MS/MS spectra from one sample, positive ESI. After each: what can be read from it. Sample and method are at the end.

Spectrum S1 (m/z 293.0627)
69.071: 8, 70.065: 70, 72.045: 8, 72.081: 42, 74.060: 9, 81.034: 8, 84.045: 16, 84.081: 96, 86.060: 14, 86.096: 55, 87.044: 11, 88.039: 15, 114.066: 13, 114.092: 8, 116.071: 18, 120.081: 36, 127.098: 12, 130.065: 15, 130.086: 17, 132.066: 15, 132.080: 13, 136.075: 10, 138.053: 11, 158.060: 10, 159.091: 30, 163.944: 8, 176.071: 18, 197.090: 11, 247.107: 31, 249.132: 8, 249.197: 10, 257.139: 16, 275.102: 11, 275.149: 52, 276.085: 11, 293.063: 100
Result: Low-mass fragments fit 132.066 C5H10NO3+, 130.065 C9H8N+, 116.071 C5H10NO2+, 88.039 C3H6NO2+, 87.044 C4H7O2+, 86.096 C5H12N+, 86.060 C4H8NO+, 84.081 C5H10N+, 84.045 C4H6NO+, 81.034 C5H5O+, 74.060 C3H8NO+, 72.081 C4H10N+, 72.045 C3H6NO+, 70.065 C4H8N+, 69.071 C5H9+. Possible markers: 130.065 (indole methylene), 86.096 (leucine or isoleucine immonium), 84.081 (lysine or pipecolate immonium). tR 41 s.

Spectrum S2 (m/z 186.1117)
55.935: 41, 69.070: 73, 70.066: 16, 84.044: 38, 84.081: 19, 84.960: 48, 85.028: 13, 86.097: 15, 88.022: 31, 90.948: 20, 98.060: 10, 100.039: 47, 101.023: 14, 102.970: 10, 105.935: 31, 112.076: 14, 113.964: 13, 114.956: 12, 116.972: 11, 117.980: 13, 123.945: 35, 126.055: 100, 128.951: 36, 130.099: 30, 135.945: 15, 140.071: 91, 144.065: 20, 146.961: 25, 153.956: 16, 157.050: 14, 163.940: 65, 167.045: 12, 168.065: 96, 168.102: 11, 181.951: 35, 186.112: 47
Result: Best ion formula, uncertain: C9H16NO3+. tR 42 s.

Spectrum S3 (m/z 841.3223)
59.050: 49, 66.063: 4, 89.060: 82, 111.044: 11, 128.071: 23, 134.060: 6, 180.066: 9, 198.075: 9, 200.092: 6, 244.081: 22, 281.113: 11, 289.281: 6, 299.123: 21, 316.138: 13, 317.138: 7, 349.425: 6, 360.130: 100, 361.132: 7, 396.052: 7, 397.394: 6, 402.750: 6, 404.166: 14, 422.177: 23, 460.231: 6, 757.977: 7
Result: Low-mass fragments fit 89.060 C4H9O2+, 59.050 C3H7O+. Possible markers: 89.060 (polyethylene glycol unit). tR 43 s.

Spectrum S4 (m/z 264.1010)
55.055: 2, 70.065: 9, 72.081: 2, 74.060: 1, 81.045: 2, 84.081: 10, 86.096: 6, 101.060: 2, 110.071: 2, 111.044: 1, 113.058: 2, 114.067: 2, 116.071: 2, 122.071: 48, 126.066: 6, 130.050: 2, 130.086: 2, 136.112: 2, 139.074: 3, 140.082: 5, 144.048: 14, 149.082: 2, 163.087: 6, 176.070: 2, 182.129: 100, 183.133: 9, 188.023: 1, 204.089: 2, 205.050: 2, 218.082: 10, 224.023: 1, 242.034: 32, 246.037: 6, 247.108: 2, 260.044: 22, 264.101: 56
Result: Low-mass fragments fit 86.096 C5H12N+, 84.081 C5H10N+, 70.065 C4H8N+. tR 44 s.

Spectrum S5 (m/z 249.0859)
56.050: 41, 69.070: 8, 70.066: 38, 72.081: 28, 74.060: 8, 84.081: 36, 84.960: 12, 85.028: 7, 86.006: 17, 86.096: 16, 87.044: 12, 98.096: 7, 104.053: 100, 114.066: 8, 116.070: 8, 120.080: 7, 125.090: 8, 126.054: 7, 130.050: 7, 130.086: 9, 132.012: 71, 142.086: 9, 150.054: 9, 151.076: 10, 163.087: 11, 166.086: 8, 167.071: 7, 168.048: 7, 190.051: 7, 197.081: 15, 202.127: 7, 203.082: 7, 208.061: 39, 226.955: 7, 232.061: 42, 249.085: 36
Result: Best ion formula, uncertain: C10H14N2NaO4+. Another ion of the same compound would help confirm this. tR 44 s.
Peaks: 249.085: C10H14N2NaO4+ (precursor); 208.061: C10H10NO4+ (H4NNa lost); 197.081: C10H13O4+ (HN2Na lost); 190.051: C10H8NO3+ (H6NNaO lost); 167.071: C9H11O3+ (CH3N2NaO lost); 166.086: C9H12NO2+ (CH2NNaO2 lost); 163.087: C9H11N2O+ (CH3NaO3 lost); 151.076: C9H11O2+ (CH3N2NaO2 lost); 142.086: C7H12NO2+ (C3H2NNaO2 lost); 130.086: C6H12NO2+ (C4H2NNaO2 lost); 130.050: C5H8NO3+ (C5H6NNaO lost); 126.054: C6H8NO2+ (C4H6NNaO2 lost); 120.080: C8H10N+ (C2H4NNaO4 lost); 116.070: C5H10NO2+ (C5H4NNaO2 lost); 98.096: C6H12N+ (C4H2NNaO4 lost); 87.044: C4H7O2+ (C6H7N2NaO2 lost); 86.096: C5H12N+ (C5H2NNaO4 lost); 85.028: C4H5O2+ (C6H9N2NaO2 lost); 84.081: C5H10N+ (C5H4NNaO4 lost); 74.060: C3H8NO+ (C7H6NNaO3 lost); 72.081: C4H10N+ (C6H4NNaO4 lost); 70.066: C4H8N+ (C6H6NNaO4 lost); 69.070: C5H9+ (C5H5N2NaO4 lost); 56.050: C3H6N+ (C7H8NNaO4 lost)

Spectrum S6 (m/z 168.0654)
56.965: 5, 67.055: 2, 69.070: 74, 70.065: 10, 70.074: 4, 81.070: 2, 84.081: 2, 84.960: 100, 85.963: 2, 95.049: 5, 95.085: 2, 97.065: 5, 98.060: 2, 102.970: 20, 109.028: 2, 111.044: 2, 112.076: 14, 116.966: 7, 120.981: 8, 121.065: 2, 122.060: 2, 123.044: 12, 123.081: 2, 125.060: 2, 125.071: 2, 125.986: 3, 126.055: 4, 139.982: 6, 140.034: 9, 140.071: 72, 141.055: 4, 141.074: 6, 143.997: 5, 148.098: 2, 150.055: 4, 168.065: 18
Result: Ion formula C8H10NO3+; adduct and structure open. tR 44 s.
Peaks: 168.065: C8H10NO3+ (precursor); 150.055: C8H8NO2+ (H2O lost); 141.055: C7H9O3+ (HCN lost); 140.071: C7H10NO2+ (CO lost); 140.034: C6H6NO3+ (C2H4 lost); 123.044: C7H7O2+ (CH3NO lost); 112.076: C6H10NO+ (C2O2 lost); 97.065: C6H9O+ (C2HNO2 lost); 95.049: C6H7O+ (C2H3NO2 lost); 70.065: C4H8N+ (C4H2O3 lost); 69.070: C5H9+ (C3HNO3 lost)

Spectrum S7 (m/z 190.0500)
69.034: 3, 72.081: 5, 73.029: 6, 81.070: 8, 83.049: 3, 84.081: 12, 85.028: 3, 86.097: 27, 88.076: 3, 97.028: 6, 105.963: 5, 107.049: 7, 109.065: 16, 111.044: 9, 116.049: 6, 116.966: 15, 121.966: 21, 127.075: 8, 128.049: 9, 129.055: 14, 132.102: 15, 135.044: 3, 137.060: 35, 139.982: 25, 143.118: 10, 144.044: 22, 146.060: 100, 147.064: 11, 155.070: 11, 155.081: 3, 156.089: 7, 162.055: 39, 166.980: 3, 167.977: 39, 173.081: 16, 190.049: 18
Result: Ion C10H8NO3+, likely [M+H]+ of C10H7NO3; structure open. Some main peaks are unassigned, so the spectrum may be mixed. tR 45 s.

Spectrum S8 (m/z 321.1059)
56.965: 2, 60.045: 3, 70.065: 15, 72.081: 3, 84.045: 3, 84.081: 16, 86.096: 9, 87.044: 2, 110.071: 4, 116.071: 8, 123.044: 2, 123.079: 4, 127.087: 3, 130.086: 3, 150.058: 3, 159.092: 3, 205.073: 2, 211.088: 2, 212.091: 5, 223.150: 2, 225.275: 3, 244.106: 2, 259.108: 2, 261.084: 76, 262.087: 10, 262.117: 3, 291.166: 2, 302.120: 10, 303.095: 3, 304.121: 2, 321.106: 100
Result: Best ion formula, uncertain: C13H18N2NaO6+. Another ion of the same compound would help confirm this. tR 45 s.
Peaks: 321.106: C13H18N2NaO6+ (precursor); 261.084: C11H14N2NaO4+ (C2H4O2 lost); 159.092: C10H11N2+ (C3H7NaO6 lost); 116.071: C5H10NO2+; 86.096: C5H12N+; 84.081: C5H10N+; 84.045: C4H6NO+; 70.065: C4H8N+

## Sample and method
Organism or sample type: Mus musculus
Instrument: Q Exactive
Preparation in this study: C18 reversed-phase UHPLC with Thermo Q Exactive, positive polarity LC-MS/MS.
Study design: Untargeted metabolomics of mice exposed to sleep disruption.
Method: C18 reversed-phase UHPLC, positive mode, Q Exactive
Strain: C57BL/6N
Treatment: sleep disruption (group not specified)
Study: ONR MouseStudy
Keywords: Sleep disruption
Accession: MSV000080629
